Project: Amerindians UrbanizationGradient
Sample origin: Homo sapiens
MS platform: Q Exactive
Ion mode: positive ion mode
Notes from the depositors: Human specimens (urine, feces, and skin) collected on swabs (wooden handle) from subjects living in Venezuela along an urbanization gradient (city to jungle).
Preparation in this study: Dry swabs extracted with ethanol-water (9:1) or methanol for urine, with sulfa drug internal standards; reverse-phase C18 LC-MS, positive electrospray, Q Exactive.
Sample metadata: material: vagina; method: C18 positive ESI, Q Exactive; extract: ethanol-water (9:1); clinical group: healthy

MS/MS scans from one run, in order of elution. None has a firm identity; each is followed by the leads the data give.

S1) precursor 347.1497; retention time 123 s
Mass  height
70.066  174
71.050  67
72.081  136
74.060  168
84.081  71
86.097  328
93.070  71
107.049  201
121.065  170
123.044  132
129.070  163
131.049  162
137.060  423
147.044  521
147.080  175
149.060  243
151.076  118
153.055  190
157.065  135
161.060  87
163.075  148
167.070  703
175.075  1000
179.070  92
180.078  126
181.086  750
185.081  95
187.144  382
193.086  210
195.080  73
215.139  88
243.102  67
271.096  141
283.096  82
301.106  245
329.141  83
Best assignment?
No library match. Formula: undetermined. Low-mass fragments fit 129.070 C10H9+, 93.070 C7H9+, 86.097 C5H12N+, 84.081 C5H10N+, 74.060 C3H8NO+, 72.081 C4H10N+, 71.050 C4H7O+, 70.066 C4H8N+.

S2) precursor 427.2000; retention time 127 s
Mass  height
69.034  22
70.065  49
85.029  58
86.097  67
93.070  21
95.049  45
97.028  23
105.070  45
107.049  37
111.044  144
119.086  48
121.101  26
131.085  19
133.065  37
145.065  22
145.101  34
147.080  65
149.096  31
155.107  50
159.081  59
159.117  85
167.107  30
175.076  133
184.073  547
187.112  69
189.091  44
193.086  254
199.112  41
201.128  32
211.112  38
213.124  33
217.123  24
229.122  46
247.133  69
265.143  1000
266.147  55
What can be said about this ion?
Likely calcium adduct ion: CaC18H33N3O6+. Confidence 0.51.

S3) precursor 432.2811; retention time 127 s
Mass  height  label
56.050  45
70.066  56
72.081  29
74.061  15
84.081  28
86.097  86
87.044  52  C4H7O2+
89.060  1000  C4H9O2+ (*CCOCCO)
102.055  14
104.053  75
107.049  20
107.070  24
129.102  25
130.086  19
131.070  17
133.086  633  C6H13O3+ (*CCOCCOCCO)
137.046  21
143.118  15
172.116  32
175.096  14
177.112  176  C8H17O4+ (*CCOCCOCCOCCO)
191.071  31
193.062  16
217.137  49
221.138  27
255.150  14
272.175  20
327.202  15
371.227  14
415.254  125  C18H39O10+ loss of NH3
Identity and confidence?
Likely Nonaethylene glycol, OCCOCCOCCOCCOCCOCCOCCOCCOCCO (C18H38O10, [M+NH4]+). Likely class: Organooxygen compounds. Confidence 0.86.
Ranked candidates for C18H38O10 [M+NH4]+: Nonaethylene glycol, OCCOCCOCCOCCOCCOCCOCCOCCOCCO, p=0.86; none of these, p=0.14

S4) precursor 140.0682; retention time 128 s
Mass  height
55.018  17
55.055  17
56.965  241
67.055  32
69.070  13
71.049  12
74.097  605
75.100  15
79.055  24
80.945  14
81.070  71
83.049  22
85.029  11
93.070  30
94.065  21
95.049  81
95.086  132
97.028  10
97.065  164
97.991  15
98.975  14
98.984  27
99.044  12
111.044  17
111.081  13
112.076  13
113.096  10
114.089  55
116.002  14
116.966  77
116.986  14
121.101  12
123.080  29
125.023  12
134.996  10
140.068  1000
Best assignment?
Best ion formula, uncertain: C5H11NNaO2+. This spectrum alone may not be enough to confirm it. Much of the strong signal is not assigned to this ion.

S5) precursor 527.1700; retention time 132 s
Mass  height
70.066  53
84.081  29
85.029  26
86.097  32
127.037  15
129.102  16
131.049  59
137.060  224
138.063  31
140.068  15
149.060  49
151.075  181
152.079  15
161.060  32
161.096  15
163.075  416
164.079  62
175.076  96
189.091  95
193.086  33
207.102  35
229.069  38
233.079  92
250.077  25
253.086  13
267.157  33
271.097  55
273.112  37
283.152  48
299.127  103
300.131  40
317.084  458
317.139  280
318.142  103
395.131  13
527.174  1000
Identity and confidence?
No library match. Formula: undetermined. Low-mass fragments fit 86.097 C5H12N+, 85.029 C4H5O2+, 84.081 C5H10N+, 70.066 C4H8N+.

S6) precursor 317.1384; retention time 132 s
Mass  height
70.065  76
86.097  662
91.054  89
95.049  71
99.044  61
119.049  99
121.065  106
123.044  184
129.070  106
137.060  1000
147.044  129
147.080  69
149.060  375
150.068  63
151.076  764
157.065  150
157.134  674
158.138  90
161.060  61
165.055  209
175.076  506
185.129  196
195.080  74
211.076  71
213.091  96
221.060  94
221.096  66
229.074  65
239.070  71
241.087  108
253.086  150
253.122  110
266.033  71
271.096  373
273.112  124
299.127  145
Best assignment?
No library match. Formula: undetermined. Mass differences fit H2O to 299.127, C2H6O to 271.096, CH2O2 + H2O to 253.122. Low-mass fragments fit 157.134 C8H17N2O+, 129.070 C10H9+, 121.065 C8H9O+, 95.049 C6H7O+, 91.054 C7H7+, 86.097 C5H12N+, 70.065 C4H8N+.

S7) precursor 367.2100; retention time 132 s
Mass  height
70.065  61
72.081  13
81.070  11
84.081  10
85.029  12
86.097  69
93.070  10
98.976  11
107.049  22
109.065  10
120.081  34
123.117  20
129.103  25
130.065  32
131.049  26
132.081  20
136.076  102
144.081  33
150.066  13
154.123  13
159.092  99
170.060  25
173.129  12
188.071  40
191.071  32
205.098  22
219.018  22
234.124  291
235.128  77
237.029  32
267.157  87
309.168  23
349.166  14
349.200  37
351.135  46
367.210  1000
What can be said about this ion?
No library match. Formula candidates: C16H27N6O4+ 0.18. Mass differences fit H2O to 349.200. Low-mass fragments fit 159.092 C10H11N2+, 144.081 C10H10N+, 136.076 C8H10NO+, 132.081 C9H10N+, 130.065 C9H8N+, 129.103 C6H13N2O+, 123.117 C9H15+, 120.081 C8H10N+, 107.049 C7H7O+, 86.097 C5H12N+, 70.065 C4H8N+.

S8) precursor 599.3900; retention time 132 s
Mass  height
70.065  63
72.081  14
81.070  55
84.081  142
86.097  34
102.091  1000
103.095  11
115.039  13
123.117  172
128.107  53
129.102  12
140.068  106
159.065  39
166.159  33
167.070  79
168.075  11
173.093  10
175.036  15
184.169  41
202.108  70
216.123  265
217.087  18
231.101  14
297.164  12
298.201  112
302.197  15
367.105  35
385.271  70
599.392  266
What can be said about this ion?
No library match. Formula candidates: C31H55N2O9+ 0.39. Low-mass fragments fit 128.107 C7H14NO+, 123.117 C9H15+, 102.091 C5H12NO+, 84.081 C5H10N+, 81.070 C6H9+, 70.065 C4H8N+.

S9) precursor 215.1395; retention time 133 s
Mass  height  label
56.050  116  C3H6N+
61.040  10
67.055  70  C5H7+
69.070  60  C5H9+
70.066  14
81.070  11
91.054  24
93.070  25
95.086  76  C7H11+
109.101  214  C8H13+
111.080  20
111.117  27
119.086  45  C9H11+ loss of CH8N2O3
126.128  10
136.112  30
137.096  204  C9H13O+ loss of CH6N2O2
154.123  1000  C9H16NO+ loss of CH3NO2
155.107  26
155.126  20
168.074  11
172.133  370  C9H18NO2+ loss of HNCO
173.060  16
173.117  12
180.101  13
197.129  26
215.141  25  C10H19N2O3+ (precursor)
Annotation?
Likely Dethiobiotin, CC1NC(=O)NC1CCCCCC(=O)O (C10H18N2O3, [M+H]+). Confidence 0.78.
Ranked candidates for C10H18N2O3 [M+H]+: Dethiobiotin, CC1NC(=O)NC1CCCCCC(=O)O, p=0.78; none of these, p=0.22

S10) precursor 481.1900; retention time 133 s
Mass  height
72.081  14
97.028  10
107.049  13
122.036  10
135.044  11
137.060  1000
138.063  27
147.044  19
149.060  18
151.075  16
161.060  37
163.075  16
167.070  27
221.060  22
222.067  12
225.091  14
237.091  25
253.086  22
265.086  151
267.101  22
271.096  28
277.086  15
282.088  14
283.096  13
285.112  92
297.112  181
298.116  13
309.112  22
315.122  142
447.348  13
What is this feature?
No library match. Formula candidates: C25H29N4O4S+ 0.09.

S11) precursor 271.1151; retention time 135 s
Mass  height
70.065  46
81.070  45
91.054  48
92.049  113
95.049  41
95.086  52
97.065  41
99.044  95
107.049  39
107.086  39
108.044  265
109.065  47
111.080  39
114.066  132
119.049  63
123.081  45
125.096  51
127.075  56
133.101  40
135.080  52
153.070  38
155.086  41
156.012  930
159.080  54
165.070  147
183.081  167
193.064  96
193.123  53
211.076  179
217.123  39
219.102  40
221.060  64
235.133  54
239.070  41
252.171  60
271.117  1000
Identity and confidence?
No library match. Formula: undetermined. Low-mass fragments fit 127.075 C7H11O2+, 95.086 C7H11+, 92.049 C6H6N+, 91.054 C7H7+.

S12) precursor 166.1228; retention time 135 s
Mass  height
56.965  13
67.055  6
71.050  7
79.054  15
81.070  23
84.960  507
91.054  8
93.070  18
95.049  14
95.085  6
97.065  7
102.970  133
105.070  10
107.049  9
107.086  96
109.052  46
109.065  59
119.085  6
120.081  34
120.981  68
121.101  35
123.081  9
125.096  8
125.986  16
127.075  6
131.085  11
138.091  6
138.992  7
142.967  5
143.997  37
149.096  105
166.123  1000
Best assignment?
Ion formula C10H16NO+; adduct and structure open.

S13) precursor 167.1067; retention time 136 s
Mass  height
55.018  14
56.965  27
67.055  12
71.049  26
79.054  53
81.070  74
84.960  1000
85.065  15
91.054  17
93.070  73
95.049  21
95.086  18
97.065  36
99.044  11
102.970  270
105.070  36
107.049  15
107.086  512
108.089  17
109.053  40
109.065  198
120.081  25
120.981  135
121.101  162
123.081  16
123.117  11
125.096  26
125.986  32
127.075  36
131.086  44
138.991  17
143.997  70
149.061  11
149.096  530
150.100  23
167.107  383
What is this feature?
Ion formula C10H15O2+; adduct and structure open. May be an in-source fragment.

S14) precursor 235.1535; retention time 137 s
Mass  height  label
55.018  21
55.055  335  C4H7+
56.965  22
57.034  39
67.055  84  C5H7+
69.034  58  C4H5O+
69.070  86  C5H9+
71.049  26
79.055  182  C6H7+
81.070  123  C6H9+
83.049  37
83.086  289  C6H11+
85.029  19
85.065  24
87.044  24
91.054  15
95.049  20
95.086  40
97.101  905  C7H13+
97.991  24
98.105  24
105.070  34
107.086  309  C8H11+
109.065  26
119.086  24
121.065  16
125.096  1000  C8H13O+
126.099  29
143.107  258  C8H15O2+ loss of C3H8O3
173.060  15
175.112  18
189.127  15
213.044  18
217.144  475  C11H21O4+ loss of H2O
218.147  21
231.054  25
Identity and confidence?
Tentatively the lipid MG 8:0;O (C11H22O5, [M+H]+). Confidence 0.77.

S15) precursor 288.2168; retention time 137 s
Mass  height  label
70.065  222
81.070  357  C6H9+
84.081  200
86.096  185
93.070  185  C7H9+
95.086  289  C7H11+
99.044  365  C5H7O2+
107.049  499  C7H7O+
107.086  395  C8H11+
109.065  271  C7H9O+
109.101  174  C8H13+
119.086  169  C9H11+
121.065  217  C8H9O+
121.101  178
123.117  274  C9H15+
125.096  239  C8H13O+
127.075  167  C7H11O2+
135.081  256  C9H11O+
143.094  202
149.096  396  C10H13O+
163.076  688
167.070  1000
168.074  259
189.128  256  C13H17O+ loss of C2H13NO3
195.102  543
196.105  175
202.107  229  C9H16NO4+ loss of C6H14
207.139  655  C13H19O2+ loss of C2H11NO2
213.112  388
217.122  168
219.081  419
225.149  218  C13H21O3+ loss of C2H9NO
231.054  167
235.133  241
251.175  176
253.143  220
Identity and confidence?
Best ion formula, uncertain: C15H30NO4+. This scan alone may not settle the call. Confidence 0.79.

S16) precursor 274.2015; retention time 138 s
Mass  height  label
55.055  43  C4H7+
81.070  58  C6H9+
86.060  77  C4H8NO+
86.097  657  C5H12N+
87.055  81
93.070  46  C7H9+
95.049  80  C6H7O+
95.086  76  C7H11+
97.065  42  C6H9O+
97.101  61  C7H13+
99.044  62  C5H7O2+
103.054  64  C8H7+
107.049  45  C7H7O+
107.086  38
109.065  52  C7H9O+
109.101  49  C8H13+
111.081  94  C7H11O+
115.050  54
125.096  79  C8H13O+
126.055  84  C6H8NO2+
131.049  73  C9H7O+
143.118  80
153.091  95
160.133  336  C8H18NO2+
181.086  43
199.097  36
205.074  46
211.133  88  C12H19O3+ loss of C2H9NO
215.128  1000  C11H19O4+ loss of C3H9N
216.132  38
217.155  47
221.118  95
231.055  41
238.144  63
239.128  124
274.202  344  C14H28NO4+ (precursor)
Best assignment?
C14H28NO4+; most likely C14H28NO4 as [M]+. No structure assigned. This scan alone may not settle the call. Confidence 0.79.
Ranked candidates for C14H28NO4 [M]+: 2-(8-carboxyoctanoyloxy)ethyl-trimethylazanium, C[N+](C)(C)CCOC(=O)CCCCCCCC(=O)O (in silico), p=0.10; none of these, p=0.90
